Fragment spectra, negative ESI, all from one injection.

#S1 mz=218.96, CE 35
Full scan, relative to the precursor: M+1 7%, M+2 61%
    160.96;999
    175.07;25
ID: Tentatively 2,4-Dichlorophenoxyacetic acid, O=C(O)COc1ccc(Cl)cc1Cl (C8H6Cl2O3, [M-H]-). tR 47.0 min.

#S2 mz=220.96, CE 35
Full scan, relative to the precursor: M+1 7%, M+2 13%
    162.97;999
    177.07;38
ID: Tentative composition C8H5Cl2O3-. The selected precursor is its M+2 isotope peak. tR 47.0 min.

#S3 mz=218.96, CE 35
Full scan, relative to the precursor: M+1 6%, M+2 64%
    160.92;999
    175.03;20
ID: Tentative composition C8H5Cl2O3-. A better scan would help confirm this. tR 47.0 min.

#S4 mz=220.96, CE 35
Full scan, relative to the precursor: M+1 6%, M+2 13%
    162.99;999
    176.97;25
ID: Tentative composition C8H5Cl2O3-. The selected precursor is its M+2 isotope peak. tR 47.0 min.

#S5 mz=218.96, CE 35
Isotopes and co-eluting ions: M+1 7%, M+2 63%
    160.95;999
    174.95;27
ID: Tentatively 2,4-Dichlorophenoxyacetic acid, O=C(O)COc1ccc(Cl)cc1Cl (C8H6Cl2O3, [M-H]-). tR 47.0 min.

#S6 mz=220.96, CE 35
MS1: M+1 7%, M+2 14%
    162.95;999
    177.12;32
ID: Composition C8H5Cl2O3-; not identified further. The selected precursor is its M+2 isotope peak. tR 47.0 min.

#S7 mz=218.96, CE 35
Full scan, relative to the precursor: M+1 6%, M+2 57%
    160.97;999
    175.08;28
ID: Tentative composition C8H5Cl2O3-. tR 47.1 min.

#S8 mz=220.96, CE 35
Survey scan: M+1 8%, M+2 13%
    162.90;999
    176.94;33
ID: Tentative composition C8H5Cl2O3-. The selected precursor is its M+2 isotope peak. tR 47.1 min.

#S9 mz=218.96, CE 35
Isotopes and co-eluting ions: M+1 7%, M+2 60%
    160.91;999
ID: Composition C8H5Cl2O3-; not identified further. A better scan would help confirm this. tR 47.1 min.

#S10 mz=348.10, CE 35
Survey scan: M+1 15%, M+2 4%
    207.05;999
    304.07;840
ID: Tentative composition C16H18N3O4S-. A better scan would help confirm this. tR 47.1 min.

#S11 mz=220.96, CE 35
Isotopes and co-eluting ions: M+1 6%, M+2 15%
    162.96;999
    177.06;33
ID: Composition C8H5Cl2O3-; not identified further. The selected precursor is its M+2 isotope peak. tR 47.1 min.

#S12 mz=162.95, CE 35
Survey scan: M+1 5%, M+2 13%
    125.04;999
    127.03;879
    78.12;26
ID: Tentative composition C6H3Cl2O-. The selected precursor is its M+2 isotope peak. tR 47.1 min.

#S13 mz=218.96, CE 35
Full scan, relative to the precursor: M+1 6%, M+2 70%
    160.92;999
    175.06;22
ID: Composition C8H5Cl2O3-; not identified further. A better scan would help confirm this. tR 47.1 min.

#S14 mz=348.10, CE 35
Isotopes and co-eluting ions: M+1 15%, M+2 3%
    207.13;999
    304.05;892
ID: Tentative composition C16H18N3O4S-. A better scan would help confirm this. tR 47.1 min.

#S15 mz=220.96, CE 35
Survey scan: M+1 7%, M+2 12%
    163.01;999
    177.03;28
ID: Tentative composition C8H5Cl2O3-. The selected precursor is its M+2 isotope peak. tR 47.1 min.

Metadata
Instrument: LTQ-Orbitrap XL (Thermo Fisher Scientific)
This injection: a blank or control run
Title: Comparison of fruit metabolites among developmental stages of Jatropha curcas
